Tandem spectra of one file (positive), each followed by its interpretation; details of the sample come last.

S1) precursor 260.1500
60.0449 26 [C2H6NO+]
70.0655 23 [C4H8N+]
86.0966 100 [C5H12N+]
100.0394 32 [C4H6NO2+]
102.0551 18 [C4H8NO2+]
132.1020 71 [C6H14NO2+]
139.0755 19 [C8H11O2+]
146.0450 67 [C5H8NO4+]
167.0705 15 [C9H11O3+]
225.1119 15 [C12H17O4+]
C12H22NO5+; most likely C12H21NO5 as [M+H]+. No structure assigned. Class: Carboxylic acids and derivatives. Estimated probability 0.77. Retention time: 104 s.

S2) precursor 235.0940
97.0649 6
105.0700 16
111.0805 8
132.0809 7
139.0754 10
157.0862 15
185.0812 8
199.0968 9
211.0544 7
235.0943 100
Fragments with one fitting formula: 157.0862 C8H13O3+, 132.0809 C9H10N+, 105.0700 C8H9+. Retention time: 97 s.

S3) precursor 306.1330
70.0655 7 [C4H8N+]
85.0286 8 [C4H5O2+]
103.0391 9 [C4H7O3+]
116.0708 17 [C5H10NO2+]
123.0443 8 [C7H7O2+]
127.0391 12 [C6H7O3+]
161.0599 12 [C10H9O2+]
167.0704 7 [C9H11O3+]
191.0704 56 [C11H11O3+]
306.1331 100 [C16H20NO5+ (precursor)]
Best ion formula, uncertain: C16H20NO5+. This scan alone may not settle the call. Estimated probability 0.56. Retention time: 103 s.

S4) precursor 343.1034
70.0655 7
72.0811 8
85.0286 5 [C4H5O2+]
89.0599 16 [C4H9O2+]
116.0708 7
133.0860 10
140.0469 7
155.0702 6 [C8H11O3+]
181.0497 100 [C9H9O4+]
182.0532 4
Tentatively COc1cc(C(=O)OCC2OC(O)C(O)C(O)C2O)cc(OC)c1O or a related isomer (C15H20O10, [M+H-H2O]+). Estimated probability 0.51. Retention time: 104 s.
Ranked candidates for C15H20O10 [M+H-H2O]+: COc1cc(C(=O)OCC2OC(O)C(O)C(O)C2O)cc(OC)c1O 0.35; Benzoic acid + 1O, 2MeO, O-Hex, COc1cc(C(=O)OC2OC(CO)C(O)C(O)C2O)cc(OC)c1O 0.09; something else 0.56

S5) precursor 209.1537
71.0495 15 [C4H7O+]
84.9599 26
99.0442 20 [C5H7O2+]
105.0700 100 [C8H9+]
106.0734 15
109.0650 20 [C7H9O+]
123.0805 31
133.1013 14
151.0758 17 [C9H11O2+]
151.1120 22 [C10H15O+]
C13H21O2+; most likely C13H20O2 as [M+H]+. No structure assigned. Estimated probability 0.80. Retention time: 96 s.

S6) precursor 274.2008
95.0492 98 [C6H7O+]
99.0441 61 [C5H7O2+]
121.0647 72 [C8H9O+]
123.0440 66 [C7H7O2+]
149.0599 67 [C9H9O2+]
153.0911 100
181.0646 59
211.1329 54 [C12H19O3+]
213.0920 75
241.0866 61
Composition C14H28NO4+; not identified further. Class: Carboxylic acids and derivatives. This scan alone may not settle the call. Estimated probability 0.92. Retention time: 102 s.

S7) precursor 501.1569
137.0599 100 [C8H9O2+]
138.0632 13
501.1581 35 [C20H30NaO13+ (precursor)]
Tentatively Kelampayoside A, COc1cc(OC2OC(COC3OCC(O)(CO)C3O)C(O)C(O)C2O)cc(OC)c1OC or a related isomer (C20H30O13, [M+Na]+). Estimated probability 0.60. Retention time: 100 s.
Ranked candidates for C20H30O13 [M+Na]+: Kelampayoside A, COc1cc(OC2OC(COC3OCC(O)(CO)C3O)C(O)C(O)C2O)cc(OC)c1OC 0.10; COc1cc(OC2OC(COC3OCC(O)C(O)C3O)C(O)C(O)C2O)cc(OC)c1OC 0.05; something else 0.85

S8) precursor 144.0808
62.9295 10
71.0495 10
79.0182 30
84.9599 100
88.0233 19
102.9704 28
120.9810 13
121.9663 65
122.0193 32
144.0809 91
Best ion formula, uncertain: C10H10N+. This scan alone may not settle the call. Much of the strong signal is not assigned to this ion. Retention time: 101 s.

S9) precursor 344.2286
70.0656 5
72.0812 16
89.0599 100 [C4H9O2+ (piece *CCOCCO)]
116.0707 17
133.0861 62
177.1124 16 [C8H17O4+ (piece *CCOCCOCCOCCO)]
181.0498 21
182.0532 6
193.0498 8
327.2014 27 [C14H31O8+]
Likely heptaethylene glycol, OCCOCCOCCOCCOCCOCCOCCO (C14H30O8, [M+NH4]+). Estimated probability 0.78. Retention time: 105 s.
Ranked candidates for C14H30O8 [M+NH4]+: heptaethylene glycol, OCCOCCOCCOCCOCCOCCOCCO 0.78; something else 0.22

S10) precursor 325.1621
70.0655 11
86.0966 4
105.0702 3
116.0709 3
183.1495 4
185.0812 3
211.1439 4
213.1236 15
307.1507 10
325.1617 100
Candidate ion formulas, none certain: C12H25N2O8+, score 0.57. Top candidate: [M+H]+ of C12H24N2O8. If C12H25N2O8+: assigned ions: 307.1507 C12H23N2O7+, 213.1236 C10H17N2O3+, 211.1439 C11H19N2O2+, 185.0812 C9H13O4+, 183.1495 C10H19N2O+, 116.0709 C5H10NO2+, 105.0702 C8H9+, 86.0966 C5H12N+, 70.0655 C4H8N+. Mass differences fit H2O to 307.1507. Retention time: 98 s.

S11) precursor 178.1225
58.0657 17 [C3H8N+]
91.0544 11 [C7H7+]
105.0699 3 [C8H9+]
119.0493 49 [C8H7O+]
132.0808 6 [C9H10N+]
134.0965 7 [C9H12N+]
147.0442 9
160.0759 42
162.1281 3
178.1228 100 [C11H16NO+ (precursor)]
C11H16NO+; most likely C11H16NO as [M]+. No structure assigned. Estimated probability 0.77. Retention time: 100 s.
Ranked candidates for C11H16NO [M]+: (2-formylphenyl)methyl-trimethylazanium, C[N+](C)(C)Cc1ccccc1C=O 0.19; (3-formylphenyl)methyl-trimethylazanium, C[N+](C)(C)Cc1cccc(C=O)c1 0.05; trimethyl(phenacyl)azanium, C[N+](C)(C)CC(=O)c1ccccc1 0.03; something else 0.73

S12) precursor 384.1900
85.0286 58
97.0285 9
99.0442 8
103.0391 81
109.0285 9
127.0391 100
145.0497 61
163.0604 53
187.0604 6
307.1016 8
Fragments with one fitting formula: 103.0391 C4H7O3+, 99.0442 C5H7O2+, 85.0286 C4H5O2+. Retention time: 102 s.

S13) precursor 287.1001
86.0966 7 [C5H12N+]
116.0707 11 [C5H10NO2+]
123.0528 14 [C4H8N2NaO+]
125.0600 6 [C7H9O2+]
152.0319 8 [C5H7NNaO3+]
169.0587 6 [C5H10N2NaO3+]
185.0812 9 [C9H13O4+]
241.0814 8
270.0737 19 [C13H13NNaO4+]
287.1002 100 [C13H16N2NaO4+ (precursor)]
[M+Na]+ of C13H16N2O4; probably Phenylacetylglutamine, NC(=O)CCC(NC(=O)Cc1ccccc1)C(=O)O or a near isomer. Class: Carboxylic acids and derivatives. Estimated probability 0.87. Retention time: 103 s.
Ranked candidates for C13H16N2O4 [M+Na]+: Phenylacetylglutamine, NC(=O)CCC(NC(=O)Cc1ccccc1)C(=O)O 0.32; something else 0.68

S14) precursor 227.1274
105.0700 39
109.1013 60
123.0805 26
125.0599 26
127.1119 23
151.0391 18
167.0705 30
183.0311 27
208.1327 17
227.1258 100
Candidate ion formulas, none certain: C12H19O4+, score 0.88. If C12H19O4+: fragments: 167.0705 C9H11O3+, 127.1119 C8H15O+, 125.0599 C7H9O2+, 109.1013 C8H13+, 105.0700 C8H9+. Retention time: 101 s.

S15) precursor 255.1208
95.0493 7 [C6H7O+]
99.0442 11 [C5H7O2+]
109.0650 11 [C7H9O+]
123.0808 7
167.0703 8 [C9H11O3+]
185.0811 10 [C9H13O4+]
211.0548 20
233.0109 49
237.1109 9 [C11H18NaO4+]
255.1205 100 [C11H20NaO5+ (precursor)]
C11H20NaO5+; most likely C11H20O5 as [M+Na]+. No structure assigned. This scan alone may not settle the call. Estimated probability 0.75. Retention time: 103 s.

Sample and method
Organism or sample type: Homo sapiens
Instrument: Q Exactive
Preparation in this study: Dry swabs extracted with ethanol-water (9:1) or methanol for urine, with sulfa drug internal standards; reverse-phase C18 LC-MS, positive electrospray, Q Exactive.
Clinical group: healthy
Material: vagina
Extract: ethanol-water (9:1)
Method: C18 positive ESI, Q Exactive
Study: Amerindians UrbanizationGradient
Accession: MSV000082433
